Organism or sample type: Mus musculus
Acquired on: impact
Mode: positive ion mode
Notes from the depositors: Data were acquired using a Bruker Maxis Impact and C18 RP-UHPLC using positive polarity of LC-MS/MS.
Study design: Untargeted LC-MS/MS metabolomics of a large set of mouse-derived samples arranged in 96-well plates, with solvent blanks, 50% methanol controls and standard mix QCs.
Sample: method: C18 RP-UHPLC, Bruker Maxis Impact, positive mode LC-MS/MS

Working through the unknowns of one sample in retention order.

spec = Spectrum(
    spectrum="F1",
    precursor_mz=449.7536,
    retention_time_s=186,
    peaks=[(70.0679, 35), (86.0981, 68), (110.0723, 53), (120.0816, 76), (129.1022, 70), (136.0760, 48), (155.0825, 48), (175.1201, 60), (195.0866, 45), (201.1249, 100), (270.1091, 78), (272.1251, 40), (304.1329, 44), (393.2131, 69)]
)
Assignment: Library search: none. Formula: undetermined. Low-mass fragments fit 155.0825 C7H11N2O2+.

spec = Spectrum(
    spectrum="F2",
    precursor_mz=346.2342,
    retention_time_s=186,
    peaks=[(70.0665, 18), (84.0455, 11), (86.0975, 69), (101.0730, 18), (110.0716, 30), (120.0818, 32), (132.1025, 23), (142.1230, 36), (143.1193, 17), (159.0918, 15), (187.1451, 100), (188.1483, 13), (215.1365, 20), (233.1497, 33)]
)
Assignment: [M+H]+ of C16H31N3O5; a weak lead is Thr-Leu-Ile, CCC(C)C(NC(=O)C(CC(C)C)NC(=O)C(N)C(C)O)C(=O)O or something close to it. Estimated probability 0.52.
Assigned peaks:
233.1497 = C10H21N2O4+
187.1451 = C9H19N2O2+
159.0918 = C10H11N2+
143.1193 = C7H15N2O+
142.1230 = C8H16NO+
132.1025 = C6H14NO2+
110.0716 = C5H8N3+
86.0975 = C5H12N+
84.0455 = C4H6NO+

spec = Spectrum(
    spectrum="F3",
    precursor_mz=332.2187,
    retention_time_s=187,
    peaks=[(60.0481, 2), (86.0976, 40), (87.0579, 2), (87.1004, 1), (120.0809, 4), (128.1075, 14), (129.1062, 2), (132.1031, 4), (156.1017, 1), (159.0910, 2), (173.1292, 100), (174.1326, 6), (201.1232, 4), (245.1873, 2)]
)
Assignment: [M+H]+ of C15H29N3O5; a weak lead is Ser-Ile-Leu, CCC(C)C(NC(=O)C(N)CO)C(=O)NC(CC(C)C)C(=O)O or something close to it. Class: Carboxylic acids and derivatives. Estimated probability 0.51.
Assigned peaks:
201.1232 = C9H17N2O3+
173.1292 = C8H17N2O2+
128.1075 = C7H14NO+
86.0976 = C5H12N+
Candidates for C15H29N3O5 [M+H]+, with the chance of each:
0.16 Ser-Ile-Ile, CCC(C)C(NC(=O)C(NC(=O)C(N)CO)C(C)CC)C(=O)O
0.10 Ser-Ile-Leu, CCC(C)C(NC(=O)C(N)CO)C(=O)NC(CC(C)C)C(=O)O
0.04 Ser-Leu-Leu, CC(C)CC(NC(=O)C(CC(C)C)NC(=O)C(N)CO)C(=O)O
0.04 Ser-Leu-Ile, CCC(C)C(NC(=O)C(CC(C)C)NC(=O)C(N)CO)C(=O)O
0.66 none of these

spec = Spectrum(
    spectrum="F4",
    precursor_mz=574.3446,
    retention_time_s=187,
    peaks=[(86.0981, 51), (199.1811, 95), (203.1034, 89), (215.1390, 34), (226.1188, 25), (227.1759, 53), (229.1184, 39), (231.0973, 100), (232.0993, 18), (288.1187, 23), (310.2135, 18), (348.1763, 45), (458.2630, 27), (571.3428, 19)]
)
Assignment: Tentative composition C26H48N5O9+. Estimated probability 0.69.
Assigned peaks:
458.2630 = C20H36N5O7+
348.1763 = C14H26N3O7+
310.2135 = C16H28N3O3+
231.0973 = C9H15N2O5+
229.1184 = C10H17N2O4+
227.1759 = C12H23N2O2+
226.1188 = C10H16N3O3+
215.1390 = C10H19N2O3+
203.1034 = C8H15N2O4+
199.1811 = C11H23N2O+

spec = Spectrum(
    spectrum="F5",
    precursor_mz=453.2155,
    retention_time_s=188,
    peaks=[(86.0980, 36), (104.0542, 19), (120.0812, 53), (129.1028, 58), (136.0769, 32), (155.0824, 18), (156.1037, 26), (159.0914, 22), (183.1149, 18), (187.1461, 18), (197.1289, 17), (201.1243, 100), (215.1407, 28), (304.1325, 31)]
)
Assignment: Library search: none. Formula: undetermined. Low-mass fragments fit 155.0824 C7H11N2O2+.

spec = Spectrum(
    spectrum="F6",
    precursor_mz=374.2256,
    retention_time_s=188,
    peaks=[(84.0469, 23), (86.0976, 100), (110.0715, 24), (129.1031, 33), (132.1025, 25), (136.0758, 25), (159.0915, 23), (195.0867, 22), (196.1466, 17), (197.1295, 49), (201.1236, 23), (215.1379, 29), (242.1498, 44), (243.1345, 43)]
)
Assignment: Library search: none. Formula: undetermined. Low-mass fragments fit 159.0915 C10H11N2+, 132.1025 C6H14NO2+, 110.0715 C5H8N3+.

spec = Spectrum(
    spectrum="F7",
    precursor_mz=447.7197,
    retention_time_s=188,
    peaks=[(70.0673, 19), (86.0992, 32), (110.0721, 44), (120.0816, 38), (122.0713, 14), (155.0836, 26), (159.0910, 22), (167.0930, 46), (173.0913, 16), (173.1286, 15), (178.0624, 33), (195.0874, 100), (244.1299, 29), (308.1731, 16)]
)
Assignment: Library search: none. Formula: undetermined. Low-mass fragments fit 167.0930 C7H11N4O+, 122.0713 C6H8N3+.

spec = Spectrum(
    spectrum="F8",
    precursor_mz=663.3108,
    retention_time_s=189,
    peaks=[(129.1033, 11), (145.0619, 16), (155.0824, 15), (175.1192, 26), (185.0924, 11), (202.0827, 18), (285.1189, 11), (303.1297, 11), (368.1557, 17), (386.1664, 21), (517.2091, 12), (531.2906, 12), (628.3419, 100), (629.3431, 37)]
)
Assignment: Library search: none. Formula: undetermined. Low-mass fragments fit 155.0824 C7H11N2O2+.

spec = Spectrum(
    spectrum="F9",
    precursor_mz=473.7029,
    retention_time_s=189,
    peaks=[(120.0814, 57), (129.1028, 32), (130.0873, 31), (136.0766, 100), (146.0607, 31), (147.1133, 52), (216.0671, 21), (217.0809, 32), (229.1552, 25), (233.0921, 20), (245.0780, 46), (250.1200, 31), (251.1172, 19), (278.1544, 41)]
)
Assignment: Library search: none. Formula: undetermined. Low-mass fragments fit 147.1133 C6H15N2O2+.

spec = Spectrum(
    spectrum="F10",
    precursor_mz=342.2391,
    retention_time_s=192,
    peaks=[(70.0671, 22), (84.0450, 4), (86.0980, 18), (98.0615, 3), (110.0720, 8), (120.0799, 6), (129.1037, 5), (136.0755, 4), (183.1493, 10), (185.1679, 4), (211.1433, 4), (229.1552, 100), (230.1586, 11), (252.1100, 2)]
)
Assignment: C17H32N3O4+; most likely C17H31N3O4 as [M+H]+. No structure assigned. This scan alone may not settle the call. Estimated probability 0.92.
Assigned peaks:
229.1552 = C11H21N2O3+
183.1493 = C10H19N2O+
110.0720 = C5H8N3+
Candidates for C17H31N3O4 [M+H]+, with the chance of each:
0.18 diprotin A, CCC(C)C(N)C(=O)N1CCCC1C(=O)NC(C(=O)O)C(C)CC
0.06 Leu-Pro-Ile, CCC(C)C(NC(=O)C1CCCN1C(=O)C(N)CC(C)C)C(=O)O
0.05 Ile-Pro-Leu, CCC(C)C(N)C(=O)N1CCCC1C(=O)NC(CC(C)C)C(=O)O
0.03 Leu-Pro-Leu, CC(C)CC(N)C(=O)N1CCCC1C(=O)NC(CC(C)C)C(=O)O
0.68 none of these

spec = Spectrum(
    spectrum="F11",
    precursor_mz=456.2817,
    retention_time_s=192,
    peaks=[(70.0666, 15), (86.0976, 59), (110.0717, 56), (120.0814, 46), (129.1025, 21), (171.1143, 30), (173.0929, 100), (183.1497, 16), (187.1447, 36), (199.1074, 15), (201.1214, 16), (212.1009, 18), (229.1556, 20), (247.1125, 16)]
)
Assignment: C21H38N5O6+; most likely C21H37N5O6 as [M+H]+. No structure assigned. This scan alone may not settle the call. Estimated probability 0.92.
Assigned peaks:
247.1125 = C18H15O+
229.1556 = C11H21N2O3+
199.1074 = C9H15N2O3+
187.1447 = C9H19N2O2+
183.1497 = C10H19N2O+
173.0929 = C7H13N2O3+
110.0717 = C5H8N3+
86.0976 = C5H12N+

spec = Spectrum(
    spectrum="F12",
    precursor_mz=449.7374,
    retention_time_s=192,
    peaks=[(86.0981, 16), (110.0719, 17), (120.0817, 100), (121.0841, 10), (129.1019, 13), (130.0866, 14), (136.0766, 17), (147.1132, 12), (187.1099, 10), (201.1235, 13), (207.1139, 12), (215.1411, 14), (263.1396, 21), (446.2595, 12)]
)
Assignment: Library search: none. Formula: undetermined. Low-mass fragments fit 147.1132 C6H15N2O2+, 130.0866 C6H12NO2+, 110.0719 C5H8N3+.

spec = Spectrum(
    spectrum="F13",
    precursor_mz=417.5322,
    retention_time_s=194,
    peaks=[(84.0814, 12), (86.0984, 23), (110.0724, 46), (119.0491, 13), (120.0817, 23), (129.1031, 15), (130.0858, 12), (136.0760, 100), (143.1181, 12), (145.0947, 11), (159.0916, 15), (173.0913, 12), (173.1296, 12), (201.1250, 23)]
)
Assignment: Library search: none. Formula: undetermined. Low-mass fragments fit 159.0916 C10H11N2+, 143.1181 C7H15N2O+, 84.0814 C5H10N+.

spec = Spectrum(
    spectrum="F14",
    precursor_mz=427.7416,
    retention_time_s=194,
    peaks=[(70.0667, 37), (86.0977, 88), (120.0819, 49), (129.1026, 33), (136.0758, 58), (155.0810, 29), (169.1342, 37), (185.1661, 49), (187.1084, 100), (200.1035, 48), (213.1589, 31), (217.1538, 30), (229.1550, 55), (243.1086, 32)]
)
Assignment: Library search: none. Formula: undetermined. Low-mass fragments fit 169.1342 C9H17N2O+.

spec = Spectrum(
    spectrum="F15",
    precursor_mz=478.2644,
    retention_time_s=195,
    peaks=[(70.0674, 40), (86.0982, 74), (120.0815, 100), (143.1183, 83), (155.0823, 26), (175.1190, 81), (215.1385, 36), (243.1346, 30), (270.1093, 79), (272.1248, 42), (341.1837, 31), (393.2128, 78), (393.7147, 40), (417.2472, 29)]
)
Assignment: C21H37N5NaO6+; most likely C21H37N5O6 as [M+Na]+. No structure assigned. Another ion of the same compound would help confirm this. Estimated probability 0.88.
Assigned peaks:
417.2472 = C20H34N4NaO4+
393.2128 = C17H30N4NaO5+
272.1248 = C11H18N3O5+
270.1093 = C11H16N3O5+
243.1346 = C11H19N2O4+
175.1190 = C6H15N4O2+
155.0823 = C7H11N2O2+
143.1183 = C7H15N2O+

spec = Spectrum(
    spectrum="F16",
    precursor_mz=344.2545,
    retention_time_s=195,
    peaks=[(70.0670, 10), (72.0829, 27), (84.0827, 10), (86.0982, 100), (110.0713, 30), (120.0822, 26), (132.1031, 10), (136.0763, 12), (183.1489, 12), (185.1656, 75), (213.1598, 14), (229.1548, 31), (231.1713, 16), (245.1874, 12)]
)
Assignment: C17H34N3O4+; most likely C17H33N3O4 as [M+H]+. No structure assigned. This scan alone may not settle the call. Estimated probability 0.71.
Assigned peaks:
245.1874 = C12H25N2O3+
231.1713 = C11H23N2O3+
229.1548 = C11H21N2O3+
213.1598 = C11H21N2O2+
185.1656 = C10H21N2O+
183.1489 = C10H19N2O+
132.1031 = C6H14NO2+
110.0713 = C5H8N3+
Candidates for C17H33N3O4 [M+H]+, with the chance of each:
0.15 Leu-Val-Ile, CCC(C)C(NC(=O)C(NC(=O)C(N)CC(C)C)C(C)C)C(=O)O
0.05 Ile-Val-Leu, CCC(C)C(N)C(=O)NC(C(=O)NC(CC(C)C)C(=O)O)C(C)C
0.04 Leu-Val-Leu, CC(C)CC(N)C(=O)NC(C(=O)NC(CC(C)C)C(=O)O)C(C)C
0.04 Val-Ile-Ile, CCC(C)C(NC(=O)C(NC(=O)C(N)C(C)C)C(C)CC)C(=O)O
0.72 none of these

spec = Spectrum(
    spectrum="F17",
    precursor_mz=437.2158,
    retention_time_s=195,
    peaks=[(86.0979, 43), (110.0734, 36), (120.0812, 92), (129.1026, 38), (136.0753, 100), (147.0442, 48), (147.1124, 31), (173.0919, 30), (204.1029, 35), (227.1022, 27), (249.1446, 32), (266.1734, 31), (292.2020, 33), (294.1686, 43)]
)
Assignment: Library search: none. Formula: undetermined. Low-mass fragments fit 173.0919 C7H13N2O3+.

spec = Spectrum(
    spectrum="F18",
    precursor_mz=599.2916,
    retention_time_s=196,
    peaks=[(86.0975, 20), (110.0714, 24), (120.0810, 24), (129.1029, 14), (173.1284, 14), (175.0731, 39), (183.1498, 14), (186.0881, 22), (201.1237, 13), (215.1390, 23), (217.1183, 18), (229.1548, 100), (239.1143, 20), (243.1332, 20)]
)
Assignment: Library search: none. Formula: undetermined. Low-mass fragments fit 110.0714 C5H8N3+.

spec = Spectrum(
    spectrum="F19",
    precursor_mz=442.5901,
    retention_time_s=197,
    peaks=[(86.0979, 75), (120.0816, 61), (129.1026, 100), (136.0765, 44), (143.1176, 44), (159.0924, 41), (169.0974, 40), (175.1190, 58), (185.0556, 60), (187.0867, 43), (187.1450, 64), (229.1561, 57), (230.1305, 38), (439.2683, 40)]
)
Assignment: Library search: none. Formula: undetermined. Low-mass fragments fit 169.0974 C8H13N2O2+, 159.0924 C10H11N2+.

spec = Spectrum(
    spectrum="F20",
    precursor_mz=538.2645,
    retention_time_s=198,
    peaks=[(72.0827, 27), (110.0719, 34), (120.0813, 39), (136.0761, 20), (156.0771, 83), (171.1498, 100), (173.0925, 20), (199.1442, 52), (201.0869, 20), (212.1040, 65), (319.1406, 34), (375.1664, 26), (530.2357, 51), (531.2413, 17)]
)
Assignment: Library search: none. Formula: undetermined. Low-mass fragments fit 173.0925 C7H13N2O3+, 171.1498 C9H19N2O+, 156.0771 C6H10N3O2+, 110.0719 C5H8N3+.

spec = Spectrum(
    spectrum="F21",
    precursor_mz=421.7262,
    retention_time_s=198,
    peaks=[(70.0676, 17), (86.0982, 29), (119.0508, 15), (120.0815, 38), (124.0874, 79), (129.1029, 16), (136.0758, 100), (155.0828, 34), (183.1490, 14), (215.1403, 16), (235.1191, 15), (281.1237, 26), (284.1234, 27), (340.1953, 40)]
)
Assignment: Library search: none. Formula: undetermined. Low-mass fragments fit 124.0874 C6H10N3+.

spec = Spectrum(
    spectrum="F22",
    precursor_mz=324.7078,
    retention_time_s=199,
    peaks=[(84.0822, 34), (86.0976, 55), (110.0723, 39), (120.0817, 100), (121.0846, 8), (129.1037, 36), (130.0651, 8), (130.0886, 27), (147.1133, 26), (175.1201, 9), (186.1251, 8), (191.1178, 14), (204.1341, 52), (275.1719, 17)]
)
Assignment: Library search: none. Formula: undetermined.

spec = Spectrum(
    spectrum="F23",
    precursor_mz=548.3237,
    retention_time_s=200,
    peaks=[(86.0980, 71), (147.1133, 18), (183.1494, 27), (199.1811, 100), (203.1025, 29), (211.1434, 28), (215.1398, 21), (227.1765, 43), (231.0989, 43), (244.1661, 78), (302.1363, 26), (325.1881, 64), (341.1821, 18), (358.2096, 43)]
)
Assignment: Tentative composition C27H50NO8S+. This spectrum alone may not be enough to confirm it. Much of the strong signal is not assigned to this ion.

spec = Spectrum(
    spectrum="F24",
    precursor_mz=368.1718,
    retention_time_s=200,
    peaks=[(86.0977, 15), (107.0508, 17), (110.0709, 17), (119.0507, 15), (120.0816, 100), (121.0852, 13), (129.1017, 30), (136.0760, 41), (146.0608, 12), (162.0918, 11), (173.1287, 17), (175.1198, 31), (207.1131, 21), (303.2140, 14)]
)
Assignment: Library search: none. Formula candidates: C19H22N5O3+ 0.11. Low-mass fragments fit 173.1287 C8H17N2O2+.

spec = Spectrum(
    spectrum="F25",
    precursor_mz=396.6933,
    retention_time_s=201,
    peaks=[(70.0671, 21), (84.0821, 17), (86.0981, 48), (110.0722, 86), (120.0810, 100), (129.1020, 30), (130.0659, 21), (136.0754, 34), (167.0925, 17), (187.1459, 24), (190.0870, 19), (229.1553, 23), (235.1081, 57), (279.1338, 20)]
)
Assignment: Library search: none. Formula: undetermined. Low-mass fragments fit 130.0659 C9H8N+.

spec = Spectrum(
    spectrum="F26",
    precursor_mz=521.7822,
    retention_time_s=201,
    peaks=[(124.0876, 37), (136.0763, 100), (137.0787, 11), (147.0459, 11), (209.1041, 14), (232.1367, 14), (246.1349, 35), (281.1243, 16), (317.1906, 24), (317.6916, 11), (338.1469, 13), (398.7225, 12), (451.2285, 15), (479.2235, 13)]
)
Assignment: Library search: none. Formula: undetermined. Low-mass fragments fit 124.0876 C6H10N3+.

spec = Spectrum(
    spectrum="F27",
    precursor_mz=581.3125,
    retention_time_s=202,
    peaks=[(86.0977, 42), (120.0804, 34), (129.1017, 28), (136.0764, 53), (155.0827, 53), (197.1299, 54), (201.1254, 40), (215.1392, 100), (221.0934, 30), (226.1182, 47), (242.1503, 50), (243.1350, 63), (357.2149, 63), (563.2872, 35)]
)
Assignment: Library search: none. Formula: undetermined.

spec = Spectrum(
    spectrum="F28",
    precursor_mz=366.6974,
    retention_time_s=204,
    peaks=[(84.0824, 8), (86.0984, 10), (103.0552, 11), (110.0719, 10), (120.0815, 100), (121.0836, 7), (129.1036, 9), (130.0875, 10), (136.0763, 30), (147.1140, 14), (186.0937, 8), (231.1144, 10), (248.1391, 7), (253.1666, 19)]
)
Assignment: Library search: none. Formula: undetermined. Low-mass fragments fit 110.0719 C5H8N3+.

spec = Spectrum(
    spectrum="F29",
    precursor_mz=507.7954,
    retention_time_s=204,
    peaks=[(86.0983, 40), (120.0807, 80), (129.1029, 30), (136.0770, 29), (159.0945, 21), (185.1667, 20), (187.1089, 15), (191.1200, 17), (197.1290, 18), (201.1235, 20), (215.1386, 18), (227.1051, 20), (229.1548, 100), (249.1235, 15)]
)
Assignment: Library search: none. Formula: undetermined.
